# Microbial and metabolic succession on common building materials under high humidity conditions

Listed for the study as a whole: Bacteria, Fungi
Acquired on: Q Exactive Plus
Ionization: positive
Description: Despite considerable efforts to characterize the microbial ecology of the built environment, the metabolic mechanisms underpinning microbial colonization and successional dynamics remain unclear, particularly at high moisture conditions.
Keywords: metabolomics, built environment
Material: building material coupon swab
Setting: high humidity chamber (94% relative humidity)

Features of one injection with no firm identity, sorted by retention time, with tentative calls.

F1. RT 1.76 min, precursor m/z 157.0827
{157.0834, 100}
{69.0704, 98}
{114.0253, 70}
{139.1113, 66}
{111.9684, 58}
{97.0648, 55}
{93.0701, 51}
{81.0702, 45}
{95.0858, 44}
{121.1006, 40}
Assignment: Tentative composition C6H14NaO3+. A better scan would help confirm this. Much of the strong signal is not assigned to this ion.

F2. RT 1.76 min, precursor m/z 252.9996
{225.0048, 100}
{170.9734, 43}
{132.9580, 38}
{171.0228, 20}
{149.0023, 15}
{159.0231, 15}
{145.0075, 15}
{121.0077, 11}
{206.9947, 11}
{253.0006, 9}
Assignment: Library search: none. No confident formula. Mass differences fit CO to 225.0048, CH2O2 to 206.9947.

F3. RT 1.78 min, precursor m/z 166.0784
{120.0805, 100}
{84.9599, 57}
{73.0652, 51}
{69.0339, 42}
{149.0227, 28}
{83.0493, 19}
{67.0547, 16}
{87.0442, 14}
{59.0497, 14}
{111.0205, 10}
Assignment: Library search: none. No confident formula.

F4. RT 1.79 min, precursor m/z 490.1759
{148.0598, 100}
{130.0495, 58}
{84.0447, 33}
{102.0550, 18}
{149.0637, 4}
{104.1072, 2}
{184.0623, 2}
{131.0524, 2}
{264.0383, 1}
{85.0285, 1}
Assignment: Likely magnesium adduct ion: MgC17H30N4O11+.

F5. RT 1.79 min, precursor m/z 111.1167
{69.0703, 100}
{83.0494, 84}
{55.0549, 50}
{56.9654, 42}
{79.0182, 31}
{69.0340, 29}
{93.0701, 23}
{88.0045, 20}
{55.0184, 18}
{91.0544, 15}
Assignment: Tentative composition C8H15+.

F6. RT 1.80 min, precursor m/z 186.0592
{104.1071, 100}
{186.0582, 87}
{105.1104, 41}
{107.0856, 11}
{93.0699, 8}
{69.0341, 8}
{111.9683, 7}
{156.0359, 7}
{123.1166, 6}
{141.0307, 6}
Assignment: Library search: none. No confident formula. By mass alone: 107.0856 C8H11+, 93.0699 C7H9+, 69.0341 C4H5O+.

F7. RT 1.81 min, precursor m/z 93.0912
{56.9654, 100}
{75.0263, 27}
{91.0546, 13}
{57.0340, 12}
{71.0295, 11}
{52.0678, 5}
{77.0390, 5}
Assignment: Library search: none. No confident formula.

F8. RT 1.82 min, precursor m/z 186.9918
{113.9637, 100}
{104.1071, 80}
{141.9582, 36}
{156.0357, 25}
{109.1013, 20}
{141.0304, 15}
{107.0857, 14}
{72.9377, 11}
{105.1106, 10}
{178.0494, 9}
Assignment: Likely iron adduct ion: FeC5H9NO3+.

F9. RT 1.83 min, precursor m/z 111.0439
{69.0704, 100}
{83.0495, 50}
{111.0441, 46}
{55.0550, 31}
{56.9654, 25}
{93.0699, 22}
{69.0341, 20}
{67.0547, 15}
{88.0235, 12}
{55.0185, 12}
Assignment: Ion C6H7O2+, likely [M+H]+ of C6H6O2; structure open.

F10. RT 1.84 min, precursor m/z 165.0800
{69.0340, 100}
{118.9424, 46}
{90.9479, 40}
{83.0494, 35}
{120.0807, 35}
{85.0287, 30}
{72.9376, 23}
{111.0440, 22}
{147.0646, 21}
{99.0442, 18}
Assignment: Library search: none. No confident formula. By mass alone: 120.0807 C8H10N+, 99.0442 C5H7O2+. Commonly read as 120.0807 (phenylalanine immonium), though other structures fit.

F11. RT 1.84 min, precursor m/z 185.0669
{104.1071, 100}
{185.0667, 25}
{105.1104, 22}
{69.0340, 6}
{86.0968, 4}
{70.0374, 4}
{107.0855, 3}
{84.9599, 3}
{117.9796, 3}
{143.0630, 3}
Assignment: Likely choline sulfate, C[N+](C)(C)CCOS(=O)(=O)[O-] (C5H13NO4S, [M+H]+). Class: Organic sulfuric acids and derivatives. What was isolated is the M+1 isotope of that ion.

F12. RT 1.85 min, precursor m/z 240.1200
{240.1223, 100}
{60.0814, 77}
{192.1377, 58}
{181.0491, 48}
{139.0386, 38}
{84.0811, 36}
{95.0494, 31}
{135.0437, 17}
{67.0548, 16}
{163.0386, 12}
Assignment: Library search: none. No confident formula. By mass alone: 84.0811 C5H10N+, 67.0548 C5H7+, 60.0814 C3H10N+. Commonly read as 84.0811 (lysine or pipecolate immonium), though other structures fit.

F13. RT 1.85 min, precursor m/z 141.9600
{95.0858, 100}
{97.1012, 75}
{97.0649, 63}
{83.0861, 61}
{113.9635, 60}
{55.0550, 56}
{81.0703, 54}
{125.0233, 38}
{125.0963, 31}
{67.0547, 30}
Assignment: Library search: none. No confident formula.

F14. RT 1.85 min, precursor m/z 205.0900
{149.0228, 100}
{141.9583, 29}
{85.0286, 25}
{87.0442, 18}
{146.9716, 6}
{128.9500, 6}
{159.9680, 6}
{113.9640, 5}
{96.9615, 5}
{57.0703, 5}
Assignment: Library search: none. No confident formula. By mass alone: 87.0442 C4H7O2+, 85.0286 C4H5O2+.

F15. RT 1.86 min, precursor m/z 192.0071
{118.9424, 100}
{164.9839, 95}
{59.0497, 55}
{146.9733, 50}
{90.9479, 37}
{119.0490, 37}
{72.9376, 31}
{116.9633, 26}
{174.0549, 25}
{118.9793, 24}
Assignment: Likely iron adduct ion: FeC5H12O4+.
